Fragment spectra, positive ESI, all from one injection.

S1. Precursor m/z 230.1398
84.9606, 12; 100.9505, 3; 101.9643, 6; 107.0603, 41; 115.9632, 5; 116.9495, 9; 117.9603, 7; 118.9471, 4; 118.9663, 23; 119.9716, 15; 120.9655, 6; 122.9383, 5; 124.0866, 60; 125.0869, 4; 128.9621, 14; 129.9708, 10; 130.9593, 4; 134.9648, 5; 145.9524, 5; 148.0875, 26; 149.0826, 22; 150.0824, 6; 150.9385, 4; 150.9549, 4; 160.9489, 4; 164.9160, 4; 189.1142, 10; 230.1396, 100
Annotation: Tentative composition C12H16N5+. A better scan would help confirm this. Elutes at 12.2 min.
Annotated peaks: 230.1396: C12H16N5+ precursor; 189.1142: C10H13N4+ loss of C2H3N; 149.0826: C7H9N4+ loss of C5H7N; 148.0875: C8H10N3+ loss of C4H6N2; 124.0866: C6H10N3+; 107.0603: C6H7N2+

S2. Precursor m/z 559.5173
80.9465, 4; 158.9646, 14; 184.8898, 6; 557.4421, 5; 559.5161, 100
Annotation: Likely inorganic or metal-containing ion. Elutes at 11.9 min.

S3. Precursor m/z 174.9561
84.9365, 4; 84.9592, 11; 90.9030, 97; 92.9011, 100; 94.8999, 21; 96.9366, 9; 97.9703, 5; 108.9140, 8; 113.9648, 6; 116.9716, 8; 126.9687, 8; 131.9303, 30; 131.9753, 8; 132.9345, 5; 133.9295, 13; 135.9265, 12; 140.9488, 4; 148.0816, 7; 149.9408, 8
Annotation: Likely inorganic or metal-containing ion. Elutes at 12.2 min.

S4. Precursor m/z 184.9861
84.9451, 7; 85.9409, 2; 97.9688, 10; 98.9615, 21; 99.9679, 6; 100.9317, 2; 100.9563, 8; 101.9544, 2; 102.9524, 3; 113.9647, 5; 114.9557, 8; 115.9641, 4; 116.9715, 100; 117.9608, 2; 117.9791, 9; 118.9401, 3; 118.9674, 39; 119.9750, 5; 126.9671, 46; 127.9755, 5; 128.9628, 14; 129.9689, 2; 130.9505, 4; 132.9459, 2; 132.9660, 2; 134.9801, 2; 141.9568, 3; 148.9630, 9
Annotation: Likely inorganic or metal-containing ion. Elutes at 12.2 min.

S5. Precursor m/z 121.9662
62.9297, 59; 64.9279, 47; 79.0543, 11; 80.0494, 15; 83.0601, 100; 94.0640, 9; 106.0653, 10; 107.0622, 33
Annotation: Likely inorganic or metal-containing ion. A better scan would help confirm this. Elutes at 12.1 min.

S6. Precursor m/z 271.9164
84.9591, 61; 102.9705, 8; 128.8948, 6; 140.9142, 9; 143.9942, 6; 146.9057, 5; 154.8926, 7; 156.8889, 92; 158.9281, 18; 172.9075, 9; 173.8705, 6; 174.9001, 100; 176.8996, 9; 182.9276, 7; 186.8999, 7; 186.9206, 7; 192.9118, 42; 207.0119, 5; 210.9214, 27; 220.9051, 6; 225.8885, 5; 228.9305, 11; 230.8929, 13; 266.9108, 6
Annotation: Likely inorganic or metal-containing ion. Elutes at 12.3 min.

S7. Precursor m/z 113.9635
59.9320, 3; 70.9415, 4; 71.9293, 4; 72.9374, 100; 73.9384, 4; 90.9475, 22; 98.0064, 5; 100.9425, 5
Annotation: Likely inorganic or metal-containing ion. Elutes at 12.3 min.

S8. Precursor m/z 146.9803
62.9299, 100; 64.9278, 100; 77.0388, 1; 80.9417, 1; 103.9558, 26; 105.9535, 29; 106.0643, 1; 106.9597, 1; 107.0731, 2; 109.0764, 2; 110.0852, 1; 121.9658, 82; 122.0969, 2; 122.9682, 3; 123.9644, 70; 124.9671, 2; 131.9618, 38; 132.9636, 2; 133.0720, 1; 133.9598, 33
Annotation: Likely inorganic or metal-containing ion. Elutes at 12.1 min.

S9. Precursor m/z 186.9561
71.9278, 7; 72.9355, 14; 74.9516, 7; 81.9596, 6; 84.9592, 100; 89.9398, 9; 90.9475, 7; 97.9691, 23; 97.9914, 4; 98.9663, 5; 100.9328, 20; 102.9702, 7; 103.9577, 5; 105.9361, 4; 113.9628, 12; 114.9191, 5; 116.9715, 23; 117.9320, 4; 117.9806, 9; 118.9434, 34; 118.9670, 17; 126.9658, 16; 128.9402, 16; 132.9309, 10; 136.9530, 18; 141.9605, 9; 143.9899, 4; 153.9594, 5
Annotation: Likely inorganic or metal-containing ion. Elutes at 12.4 min.

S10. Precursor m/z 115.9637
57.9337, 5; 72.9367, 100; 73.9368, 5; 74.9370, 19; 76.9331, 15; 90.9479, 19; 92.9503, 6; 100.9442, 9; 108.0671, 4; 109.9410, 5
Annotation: Likely inorganic or metal-containing ion. Elutes at 12.2 min.

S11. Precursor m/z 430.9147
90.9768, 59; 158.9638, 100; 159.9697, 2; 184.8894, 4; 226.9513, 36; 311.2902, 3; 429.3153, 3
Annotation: Probably not a sample metabolite as such: salt cluster ion, C6H6O12Na7+. Elutes at 12.1 min.

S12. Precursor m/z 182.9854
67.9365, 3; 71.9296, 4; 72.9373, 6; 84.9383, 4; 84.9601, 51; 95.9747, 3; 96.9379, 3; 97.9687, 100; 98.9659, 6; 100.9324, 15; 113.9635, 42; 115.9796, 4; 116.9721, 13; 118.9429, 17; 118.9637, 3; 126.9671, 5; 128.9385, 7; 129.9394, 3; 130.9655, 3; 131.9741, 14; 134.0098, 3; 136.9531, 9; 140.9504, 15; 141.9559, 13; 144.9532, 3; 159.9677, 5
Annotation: Likely inorganic or metal-containing ion. Elutes at 12.4 min.

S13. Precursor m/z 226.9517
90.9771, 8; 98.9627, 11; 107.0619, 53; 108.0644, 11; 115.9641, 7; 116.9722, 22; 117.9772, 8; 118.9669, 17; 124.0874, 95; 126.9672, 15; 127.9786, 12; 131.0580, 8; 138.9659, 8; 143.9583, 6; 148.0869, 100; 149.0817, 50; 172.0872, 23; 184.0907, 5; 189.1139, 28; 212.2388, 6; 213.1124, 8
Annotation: Likely inorganic or metal-containing ion. A better scan would help confirm this. Elutes at 12.2 min.

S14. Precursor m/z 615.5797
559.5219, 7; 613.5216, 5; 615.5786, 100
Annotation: Likely inorganic or metal-containing ion. A better scan would help confirm this. Elutes at 11.7 min.

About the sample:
Species: Acinonyx jubatus
MS platform: maXis
Method: C18 UHPLC, maXis Q-TOF, positive mode
Material: feces
Extract: 50% methanol
Treatment: beef-only diet
Data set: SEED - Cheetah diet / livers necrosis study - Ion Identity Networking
